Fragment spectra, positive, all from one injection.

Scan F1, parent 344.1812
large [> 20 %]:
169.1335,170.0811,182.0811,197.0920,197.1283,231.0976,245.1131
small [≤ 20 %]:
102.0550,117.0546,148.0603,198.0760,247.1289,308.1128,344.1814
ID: Tentatively Pro-Val-Glu, CC(C)C(NC(=O)C1CCCN1)C(=O)NC(CCC(=O)O)C(=O)O or a related isomer (C15H25N3O6, [M+H]+). Eluted at 0.6 min.
Peak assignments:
  102.0550 = C4H8NO2+
  117.0546 = C5H9O3+
  148.0603 = C5H10NO4+
  169.1335 = C9H17N2O+
  170.0811 = C8H12NO3+
  182.0811 = C9H12NO3+
  197.0920 = C9H13N2O3+
  197.1283 = C10H17N2O2+
  198.0760 = C9H12NO4+
  231.0976 = C9H15N2O5+
  245.1131 = C10H17N2O5+ (C5H9NO lost)
  247.1289 = C10H19N2O5+ (C5H7NO lost)
  344.1814 = C15H26N3O6+ precursor

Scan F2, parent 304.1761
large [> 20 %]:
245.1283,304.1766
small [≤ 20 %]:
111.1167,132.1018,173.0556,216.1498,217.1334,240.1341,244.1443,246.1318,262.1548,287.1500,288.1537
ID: Tentatively N=C(N)NCCCC1NC(=O)C(Cc2ccccc2)NC1=O or a related isomer (C15H21N5O2, [M+H]+). Class: Carboxylic acids and derivatives. Eluted at 0.9 min.
Ranked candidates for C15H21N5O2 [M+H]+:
  0.64 N=C(N)NCCCC1NC(=O)C(Cc2ccccc2)NC1=O
  0.36 none of these
Peak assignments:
  111.1167 = C8H15+
  132.1018 = C6H14NO2+
  217.1334 = C13H17N2O+ (C2H5N3O lost)
  244.1443 = C14H18N3O+ (CH4N2O lost)
  245.1283 = C14H17N2O2+ (CH5N3 lost)
  287.1500 = C15H19N4O2+ (NH3 lost)
  304.1766 = C15H22N5O2+ precursor

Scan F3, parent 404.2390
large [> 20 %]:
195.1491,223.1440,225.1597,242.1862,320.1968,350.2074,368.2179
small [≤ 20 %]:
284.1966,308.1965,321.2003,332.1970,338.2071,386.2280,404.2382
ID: Likely formula C18H33N3O7 ([M+H]+, ion C18H34N3O7+). Eluted at 0.7 min.
Peak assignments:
  195.1491 = C11H19N2O+
  223.1440 = C12H19N2O2+
  225.1597 = C12H21N2O2+
  242.1862 = C12H24N3O2+
  284.1966 = C14H26N3O3+
  308.1965 = C16H26N3O3+ (C2H8O4 lost)
  320.1968 = C17H26N3O3+ (CH8O4 lost)
  332.1970 = C18H26N3O3+ (H8O4 lost)
  338.2071 = C17H28N3O4+ (CH6O3 lost)
  350.2074 = C18H28N3O4+ (3 H2O lost)
  368.2179 = C18H30N3O5+ (2 H2O lost)
  386.2280 = C18H32N3O6+ (H2O lost)
  404.2382 = C18H34N3O7+ precursor

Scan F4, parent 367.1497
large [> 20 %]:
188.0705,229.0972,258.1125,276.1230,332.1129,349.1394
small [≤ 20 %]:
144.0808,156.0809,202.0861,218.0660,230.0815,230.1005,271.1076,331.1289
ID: [M+H]+ of C17H22N2O7; probably 1-beta-D-Glucopyranosyl-L-tryptophan, NC(Cc1cn(C2OC(CO)C(O)C(O)C2O)c2ccccc12)C(=O)O or a near isomer. Eluted at 0.9 min.
Ranked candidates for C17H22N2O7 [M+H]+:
  0.30 Tryptophan 2-C-mannoside, NC(Cc1c(C2OC(CO)C(O)C(O)C2O)[nH]c2ccccc12)C(=O)O
  0.22 1-beta-D-Glucopyranosyl-L-tryptophan, NC(Cc1cn(C2OC(CO)C(O)C(O)C2O)c2ccccc12)C(=O)O
  0.03 O=C(O)C1Cc2c([nH]c3ccccc23)C(C(O)C(O)C(O)C(O)CO)N1
  0.45 none of these
Peak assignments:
  144.0808 = C10H10N+
  156.0809 = C11H10N+
  188.0705 = C11H10NO2+
  202.0861 = C12H12NO2+
  218.0660 = C8H12NO6+
  229.0972 = C13H13N2O2+
  230.0815 = C13H12NO3+
  258.1125 = C15H16NO3+
  271.1076 = C15H15N2O3+ (C2H8O4 lost)
  276.1230 = C15H18NO4+ (C2H5NO3 lost)
  331.1289 = C17H19N2O5+ (2 H2O lost)
  332.1129 = C17H18NO6+ (H2O + NH3 lost)
  349.1394 = C17H21N2O6+ (H2O lost)

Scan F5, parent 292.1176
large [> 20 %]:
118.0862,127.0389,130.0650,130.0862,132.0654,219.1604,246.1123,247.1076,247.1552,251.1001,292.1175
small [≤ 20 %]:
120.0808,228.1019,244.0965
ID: Ion formula probably C15H18NO5+. A better scan would help confirm this. Eluted at 0.9 min.
Ranked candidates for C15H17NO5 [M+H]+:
  0.10 O=C(O)CC=CCC(=O)NC(Cc1ccccc1)C(=O)O (in silico)
  0.90 none of these
Peak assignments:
  118.0862 = C5H12NO2+
  120.0808 = C8H10N+
  127.0389 = C6H7O3+
  130.0650 = C9H8N+
  130.0862 = C6H12NO2+
  132.0654 = C5H10NO3+
  228.1019 = C14H14NO2+ (CH2O2 + H2O lost)
  244.0965 = C14H14NO3+ (CH4O2 lost)
  246.1123 = C14H16NO3+ (CH2O2 lost)
  292.1175 = C15H18NO5+ precursor

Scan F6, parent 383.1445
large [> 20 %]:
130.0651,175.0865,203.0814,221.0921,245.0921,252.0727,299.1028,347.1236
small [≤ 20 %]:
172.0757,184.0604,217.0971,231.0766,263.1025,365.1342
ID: Ion formula probably C17H23N2O8+. Eluted at 0.6 min.
Peak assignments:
  130.0651 = C9H8N+
  172.0757 = C11H10NO+
  175.0865 = C10H11N2O+
  184.0604 = C8H10NO4+
  203.0814 = C11H11N2O2+
  217.0971 = C12H13N2O2+
  221.0921 = C11H13N2O3+
  231.0766 = C12H11N2O3+
  245.0921 = C13H13N2O3+
  263.1025 = C13H15N2O4+
  299.1028 = C16H15N2O4+ (CH8O4 lost)
  347.1236 = C17H19N2O6+ (2 H2O lost)
  365.1342 = C17H21N2O7+ (H2O lost)

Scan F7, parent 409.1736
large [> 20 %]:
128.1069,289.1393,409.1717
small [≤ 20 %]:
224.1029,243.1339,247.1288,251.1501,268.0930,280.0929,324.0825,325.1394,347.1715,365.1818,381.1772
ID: Ion formula probably C18H25N4O7+. A better scan would help confirm this. Eluted at 0.6 min.
Peak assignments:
  128.1069 = C7H14NO+
  224.1029 = C10H14N3O3+
  243.1339 = C11H19N2O4+
  247.1288 = C10H19N2O5+
  268.0930 = C11H14N3O5+
  280.0929 = C12H14N3O5+
  289.1393 = C12H21N2O6+
  324.0825 = C13H14N3O7+ (C5H11N lost)
  325.1394 = C15H21N2O6+ (C3H4N2O lost)
  347.1715 = C17H23N4O4+ (CH2O3 lost)
  365.1818 = C17H25N4O5+ (CO2 lost)
  381.1772 = C17H25N4O6+ (CO lost)
  409.1717 = C18H25N4O7+ precursor

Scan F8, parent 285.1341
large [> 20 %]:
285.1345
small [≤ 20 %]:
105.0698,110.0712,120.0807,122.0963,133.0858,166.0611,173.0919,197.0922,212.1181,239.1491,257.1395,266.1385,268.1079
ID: Tentatively CYCLO(-HIS-PHE), O=C1NC(Cc2cnc[nH]2)C(=O)NC1Cc1ccccc1 or a related isomer (C15H16N4O2, [M+H]+). Class: Carboxylic acids and derivatives. Eluted at 0.9 min.
Ranked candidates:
  0.61 CYCLO(-HIS-PHE), O=C1NC(Cc2cnc[nH]2)C(=O)NC1Cc1ccccc1 as [M+H]+
  0.07 Phe-his, NC(Cc1ccccc1)C(=O)NC(Cc1cnc[nH]1)C(=O)O as [M+H-H2O]+
  0.32 none of these
Peak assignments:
  105.0698 = C8H9+
  110.0712 = C5H8N3+
  120.0807 = C8H10N+
  122.0963 = C8H12N+
  166.0611 = C7H8N3O2+
  212.1181 = C13H14N3+ (C2H3NO2 lost)
  257.1395 = C14H17N4O+ (CO lost)
  268.1079 = C15H14N3O2+ (NH3 lost)
  285.1345 = C15H17N4O2+ precursor

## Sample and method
Organism: Bacillus sp. OV752
Mass spectrometer: Q Exactive
Study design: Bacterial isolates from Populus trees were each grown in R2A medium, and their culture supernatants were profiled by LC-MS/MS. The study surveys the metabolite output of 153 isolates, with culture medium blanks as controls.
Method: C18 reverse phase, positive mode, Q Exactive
Strain: Bacillus sp. OV752
Extract: methanol-water (1:1)
Material: culture supernatant
Medium: R2A
Title: Populus trees 153 microbial isolates
